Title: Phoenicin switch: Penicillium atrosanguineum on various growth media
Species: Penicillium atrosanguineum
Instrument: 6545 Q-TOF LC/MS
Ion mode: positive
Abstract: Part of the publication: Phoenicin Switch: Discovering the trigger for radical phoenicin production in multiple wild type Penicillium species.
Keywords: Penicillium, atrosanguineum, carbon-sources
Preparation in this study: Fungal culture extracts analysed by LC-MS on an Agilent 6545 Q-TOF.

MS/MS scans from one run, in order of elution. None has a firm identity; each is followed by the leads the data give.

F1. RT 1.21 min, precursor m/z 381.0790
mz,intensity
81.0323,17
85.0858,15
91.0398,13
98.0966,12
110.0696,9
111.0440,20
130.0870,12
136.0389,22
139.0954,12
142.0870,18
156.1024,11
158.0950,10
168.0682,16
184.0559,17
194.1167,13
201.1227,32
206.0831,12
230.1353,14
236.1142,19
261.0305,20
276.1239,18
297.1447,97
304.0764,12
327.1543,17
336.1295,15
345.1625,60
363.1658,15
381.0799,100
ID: Tentative composition C12H22KO11+. Another ion of the same compound would help confirm this. Some main peaks are unassigned, so the spectrum may be mixed.

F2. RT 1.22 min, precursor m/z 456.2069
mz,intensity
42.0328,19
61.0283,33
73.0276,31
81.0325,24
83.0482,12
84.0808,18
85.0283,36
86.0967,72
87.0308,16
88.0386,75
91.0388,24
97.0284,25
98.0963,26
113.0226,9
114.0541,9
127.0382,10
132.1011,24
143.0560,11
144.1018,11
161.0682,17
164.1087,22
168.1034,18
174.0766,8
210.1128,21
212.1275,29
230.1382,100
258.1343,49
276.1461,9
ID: Ion C18H34NO12+, likely [M+H]+ of C18H33NO12; structure open.
Peak formulas, by exact mass: 42.0328: C2H4N+ | 61.0283: C2H5O2+ | 73.0276: C3H5O2+ | 81.0325: C5H5O+ | 83.0482: C5H7O+ | 84.0808: C5H10N+ | 85.0283: C4H5O2+ | 86.0967: C5H12N+ | 88.0386: C3H6NO2+ | 91.0388: C3H7O3+ | 97.0284: C5H5O2+ | 98.0963: C6H12N+ | 113.0226: C5H5O3+ | 114.0541: C5H8NO2+ | 127.0382: C6H7O3+ | 132.1011: C6H14NO2+ | 144.1018: C7H14NO2+ | 174.0766: C7H12NO4+ | 210.1128: C11H16NO3+ | 212.1275: C11H18NO3+ | 230.1382: C11H20NO4+ | 258.1343: C12H20NO5+
Chance of each structure for C18H33NO12 [M+H]+: 6% CC(C)CC(NCC1(O)OC(CO)C(OC2OC(CO)C(O)C(O)C2O)C1O)C(=O)O | 5% CC(C)CC(NCC1(O)OCC(O)C(OC2OC(CO)C(O)C(O)C2O)C1O)C(=O)O | 89% other

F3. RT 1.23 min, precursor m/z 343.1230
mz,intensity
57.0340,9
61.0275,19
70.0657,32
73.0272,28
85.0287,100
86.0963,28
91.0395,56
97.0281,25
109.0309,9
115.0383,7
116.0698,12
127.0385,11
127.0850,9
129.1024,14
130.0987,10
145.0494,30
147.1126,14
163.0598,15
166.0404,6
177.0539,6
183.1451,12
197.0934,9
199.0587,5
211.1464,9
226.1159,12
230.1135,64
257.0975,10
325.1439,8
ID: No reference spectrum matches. Formula: undetermined. Losses from the precursor: C6H12O6 to 163.0598. Fragments with one fitting formula: 147.1126 C6H15N2O2+, 129.1024 C6H13N2O+, 116.0698 C5H10NO2+, 115.0383 C5H7O3+, 91.0395 C3H7O3+, 86.0963 C5H12N+, 85.0287 C4H5O2+, 70.0657 C4H8N+, 61.0275 C2H5O2+, 57.0340 C3H5O+. Possible markers: 86.0963 (leucine or isoleucine immonium), 70.0657 (proline immonium).

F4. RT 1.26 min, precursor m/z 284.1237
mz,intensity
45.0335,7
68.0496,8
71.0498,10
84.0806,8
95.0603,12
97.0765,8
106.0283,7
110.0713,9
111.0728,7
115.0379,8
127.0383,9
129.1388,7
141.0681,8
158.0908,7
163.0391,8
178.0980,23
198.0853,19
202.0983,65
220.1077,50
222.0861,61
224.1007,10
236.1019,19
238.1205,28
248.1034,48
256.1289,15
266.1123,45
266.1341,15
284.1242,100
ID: Ion C12H18N3O5+, likely [M+H]+ of C12H17N3O5; structure open.
Peak formulas, by exact mass: 45.0335: C2H5O+ | 68.0496: C4H6N+ | 71.0498: C4H7O+ | 84.0806: C5H10N+ | 95.0603: C5H7N2+ | 97.0765: C5H9N2+ | 106.0283: C6H4NO+ | 110.0713: C5H8N3+ | 115.0379: C5H7O3+ | 127.0383: C6H7O3+ | 163.0391: C9H7O3+ | 178.0980: C9H12N3O+ | 202.0983: C11H12N3O+ (loss of CH6O4) | 220.1077: C11H14N3O2+ (loss of CH2O2 + H2O) | 222.0861: C10H12N3O3+ (loss of C2H6O2) | 236.1019: C11H14N3O3+ (loss of CH4O2) | 248.1034: C12H14N3O3+ (loss of 2 H2O) | 256.1289: C11H18N3O4+ (loss of CO) | 266.1123: C12H16N3O4+ (loss of H2O) | 284.1242: C12H18N3O5+ (precursor)

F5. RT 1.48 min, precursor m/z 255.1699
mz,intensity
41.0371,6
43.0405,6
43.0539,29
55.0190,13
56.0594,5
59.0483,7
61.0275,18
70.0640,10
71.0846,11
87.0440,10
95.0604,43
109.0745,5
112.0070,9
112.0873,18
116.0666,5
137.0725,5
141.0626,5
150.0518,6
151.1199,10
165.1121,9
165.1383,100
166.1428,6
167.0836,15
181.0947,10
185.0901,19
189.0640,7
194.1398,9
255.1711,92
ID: Ion formula C13H23N2O3+; adduct and structure open. A better scan would help confirm this.
Peak formulas, by exact mass: 43.0539: C3H7+ | 59.0483: C3H7O+ | 61.0275: C2H5O2+ | 71.0846: C5H11+ | 87.0440: C4H7O2+ | 95.0604: C5H7N2+ | 165.1383: C10H17N2+ (loss of C3H6O3) | 255.1711: C13H23N2O3+ (precursor)

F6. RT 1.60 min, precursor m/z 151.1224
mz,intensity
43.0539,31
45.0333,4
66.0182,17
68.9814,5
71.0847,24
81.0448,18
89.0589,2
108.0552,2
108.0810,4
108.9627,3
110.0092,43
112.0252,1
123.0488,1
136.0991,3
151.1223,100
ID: Tentative composition C9H15N2+.
Peak formulas, by exact mass: 43.0539: C3H7+ | 71.0847: C5H11+ (loss of C4H4N2) | 81.0448: C4H5N2+ (loss of C5H10) | 108.0810: C7H10N+ (loss of C2H5N) | 151.1223: C9H15N2+ (precursor)
Chance of each structure for C9H15N2 [M]+: 19% 1-pentylpyrazin-1-ium, CCCCC[n+]1ccncc1 | 19% 1-pentylpyridazin-1-ium, CCCCC[n+]1ccccn1 | 8% 1-pentylpyrimidin-1-ium, CCCCC[n+]1cccnc1 | 4% 1-(3-methylbutyl)pyrazin-1-ium, CC(C)CC[n+]1ccncc1 | 50% other

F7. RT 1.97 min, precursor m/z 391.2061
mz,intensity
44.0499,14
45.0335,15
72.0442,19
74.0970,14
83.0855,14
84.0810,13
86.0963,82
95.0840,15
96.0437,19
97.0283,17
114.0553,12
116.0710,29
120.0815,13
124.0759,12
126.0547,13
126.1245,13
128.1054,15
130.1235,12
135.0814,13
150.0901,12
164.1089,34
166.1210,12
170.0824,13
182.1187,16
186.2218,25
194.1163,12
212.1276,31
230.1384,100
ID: Ion C17H31N2O8+, likely [M+H]+ of C17H30N2O8; structure open. A better scan would help confirm this.
Peak formulas, by exact mass: 44.0499: C2H6N+ | 45.0335: C2H5O+ | 72.0442: C3H6NO+ | 74.0970: C4H12N+ | 83.0855: C6H11+ | 84.0810: C5H10N+ | 86.0963: C5H12N+ | 96.0437: C5H6NO+ | 97.0283: C5H5O2+ | 114.0553: C5H8NO2+ | 116.0710: C5H10NO2+ | 120.0815: C8H10N+ | 124.0759: C7H10NO+ | 126.0547: C6H8NO2+ | 150.0901: C9H12NO+ | 186.2218: C12H28N+ | 194.1163: C11H16NO2+ | 212.1276: C11H18NO3+ | 230.1384: C11H20NO4+

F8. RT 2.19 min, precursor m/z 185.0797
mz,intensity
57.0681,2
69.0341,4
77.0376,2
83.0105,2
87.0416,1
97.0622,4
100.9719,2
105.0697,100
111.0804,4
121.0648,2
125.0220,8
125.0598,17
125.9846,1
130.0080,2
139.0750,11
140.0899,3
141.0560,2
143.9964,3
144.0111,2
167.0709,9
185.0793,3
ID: Ion C9H13O4+, likely [M+H]+ of C9H12O4; structure open.
Peak formulas, by exact mass: 105.0697: C8H9+ (loss of CH4O4) | 125.0598: C7H9O2+ (loss of C2H4O2) | 139.0750: C8H11O2+ (loss of CH2O2) | 167.0709: C9H11O3+ (loss of H2O) | 185.0793: C9H13O4+ (precursor)

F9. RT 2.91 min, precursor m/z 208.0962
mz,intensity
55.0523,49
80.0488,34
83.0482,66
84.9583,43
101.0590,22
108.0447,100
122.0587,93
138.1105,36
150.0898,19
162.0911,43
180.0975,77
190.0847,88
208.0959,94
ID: Ion formula C11H14NO3+; adduct and structure open. A better scan would help confirm this.

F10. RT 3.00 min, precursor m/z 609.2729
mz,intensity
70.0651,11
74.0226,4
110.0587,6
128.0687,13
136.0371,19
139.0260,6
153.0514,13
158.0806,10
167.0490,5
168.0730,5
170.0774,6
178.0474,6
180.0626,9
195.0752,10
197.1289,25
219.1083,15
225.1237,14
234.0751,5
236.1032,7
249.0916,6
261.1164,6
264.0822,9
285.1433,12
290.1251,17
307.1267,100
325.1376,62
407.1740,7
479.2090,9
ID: Ion C26H42N4NaO11+, likely [M+Na]+ of C26H42N4O11; structure open.
Peak formulas, by exact mass: 70.0651: C4H8N+ | 74.0226: C2H4NO2+ | 128.0687: C4H11NNaO2+ | 136.0371: C5H7NNaO2+ | 139.0260: C7H4N2Na+ | 158.0806: C7H12NO3+ | 167.0490: C12H7O+ | 168.0730: C5H11N3NaO2+ | 178.0474: C7H9NNaO3+ | 180.0626: C7H11NNaO3+ | 195.0752: C9H11N2O3+ | 219.1083: C7H15N4O4+ | 234.0751: C12H12NO4+ | 249.0916: C17H13O2+ | 261.1164: C7H18N4NaO5+ | 407.1740: C13H28N4NaO9+ | 479.2090: C20H32N4NaO8+
Chance of each structure for C26H42N4O11 [M+Na]+: 22% CC(=O)NC(CCCN(O)C(=O)C=C(C)CCOC(=O)C(CCCN(O)C(=O)C=C(C)CCO)NC(C)=O)C(=O)O (in silico) | 78% other

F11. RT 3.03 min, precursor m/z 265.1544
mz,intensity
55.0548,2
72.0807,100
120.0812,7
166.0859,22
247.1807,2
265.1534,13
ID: [M+H]+ of C14H20N2O3; probably Valylphenylalanine, CC(C)C(N)C(=O)NC(Cc1ccccc1)C(=O)O or a near isomer.
Peak formulas, by exact mass: 72.0807: C4H10N+ | 120.0812: C8H10N+ | 166.0859: C9H12NO2+ (loss of C5H9NO) | 265.1534: C14H21N2O3+ (precursor)
Chance of each structure for C14H20N2O3 [M+H]+: 38% Valylphenylalanine, CC(C)C(N)C(=O)NC(Cc1ccccc1)C(=O)O | 62% other

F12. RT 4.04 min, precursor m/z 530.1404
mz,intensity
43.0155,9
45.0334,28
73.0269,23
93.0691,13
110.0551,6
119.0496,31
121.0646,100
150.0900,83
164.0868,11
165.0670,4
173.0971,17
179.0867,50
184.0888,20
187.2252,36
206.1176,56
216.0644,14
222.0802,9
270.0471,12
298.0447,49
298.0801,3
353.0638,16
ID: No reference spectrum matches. Formula: undetermined. Fragments with one fitting formula: 93.0691 C7H9+, 45.0334 C2H5O+.

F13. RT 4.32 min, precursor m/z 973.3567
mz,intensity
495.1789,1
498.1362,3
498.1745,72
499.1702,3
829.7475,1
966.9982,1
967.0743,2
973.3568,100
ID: Ion C50H50N10NaO10+, likely [2M+Na]+ of C25H25N5O5; structure open. Another ion of the same compound would help confirm this.

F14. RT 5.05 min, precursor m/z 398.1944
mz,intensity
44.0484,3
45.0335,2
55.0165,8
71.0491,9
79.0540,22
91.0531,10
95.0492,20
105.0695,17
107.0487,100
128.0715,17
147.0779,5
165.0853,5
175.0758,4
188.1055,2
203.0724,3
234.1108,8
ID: Tentative composition C23H28NO5+. Possibly formed in the source.
Peak formulas, by exact mass: 71.0491: C4H7O+ | 79.0540: C6H7+ | 91.0531: C7H7+ | 95.0492: C6H7O+ | 105.0695: C8H9+ | 107.0487: C7H7O+ | 234.1108: C13H16NO3+

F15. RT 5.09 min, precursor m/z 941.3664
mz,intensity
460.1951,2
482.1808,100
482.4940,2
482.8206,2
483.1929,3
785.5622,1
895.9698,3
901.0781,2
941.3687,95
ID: Ion C50H50N10NaO8+, likely [2M+Na]+ of C25H25N5O4; structure open. Class: Diazanaphthalenes. Another ion of the same compound would help confirm this.

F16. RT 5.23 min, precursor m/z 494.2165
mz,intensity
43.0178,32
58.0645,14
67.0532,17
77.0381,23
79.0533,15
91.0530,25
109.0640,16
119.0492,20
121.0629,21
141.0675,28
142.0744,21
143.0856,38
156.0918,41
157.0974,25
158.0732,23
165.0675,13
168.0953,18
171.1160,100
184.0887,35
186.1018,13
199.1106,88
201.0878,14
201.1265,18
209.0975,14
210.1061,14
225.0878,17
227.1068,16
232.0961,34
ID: Tentative composition C28H32NO7+. A better scan would help confirm this.
Peak formulas, by exact mass: 43.0178: C2H3O+ | 58.0645: C3H8N+ | 67.0532: C5H7+ | 77.0381: C6H5+ | 79.0533: C6H7+ | 109.0640: C7H9O+ | 119.0492: C8H7O+ | 143.0856: C11H11+ | 158.0732: C11H10O+• | 171.1160: C13H15+ | 184.0887: C13H12O+• | 199.1106: C14H15O+ | 201.1265: C14H17O+ | 227.1068: C15H15O2+ | 232.0961: C13H14NO3+

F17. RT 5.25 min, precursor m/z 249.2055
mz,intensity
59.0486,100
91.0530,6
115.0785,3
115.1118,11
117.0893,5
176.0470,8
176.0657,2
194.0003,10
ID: Ion C13H29O4+, likely [M+H]+ of C13H28O4; structure open. Class: Organooxygen compounds. A better scan would help confirm this.
Peak formulas, by exact mass: 59.0486: C3H7O+ | 115.1118: C7H15O+
Chance of each structure for C13H28O4 [M+H]+: 10% 3-[3-(3-butoxypropoxy)propoxy]propan-1-ol, CCCCOCCCOCCCOCCCO | 7% Tri(propylene glycol) butyl ether, CCCCOCC(C)OCC(C)OCC(C)O | 5% CC(C)(C)OCCCOCCCOCCCO | 78% other

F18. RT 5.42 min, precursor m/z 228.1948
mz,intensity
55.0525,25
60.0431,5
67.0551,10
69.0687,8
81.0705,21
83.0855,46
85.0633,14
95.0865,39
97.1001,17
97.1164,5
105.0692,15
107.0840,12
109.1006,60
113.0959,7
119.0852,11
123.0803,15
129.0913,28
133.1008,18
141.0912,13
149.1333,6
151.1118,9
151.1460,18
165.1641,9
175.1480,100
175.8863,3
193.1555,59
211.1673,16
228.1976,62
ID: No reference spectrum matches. Formula: undetermined. Fragments with one fitting formula: 165.1641 C12H21+, 141.0912 C8H13O2+, 129.0913 C7H13O2+, 109.1006 C8H13+, 97.1001 C7H13+, 83.0855 C6H11+, 81.0705 C6H9+, 67.0551 C5H7+.

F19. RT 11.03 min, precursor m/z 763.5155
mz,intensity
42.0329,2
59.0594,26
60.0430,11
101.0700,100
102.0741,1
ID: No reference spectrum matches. Formula: undetermined. Fragments with one fitting formula: 101.0700 C4H9N2O+, 59.0594 C2H7N2+.
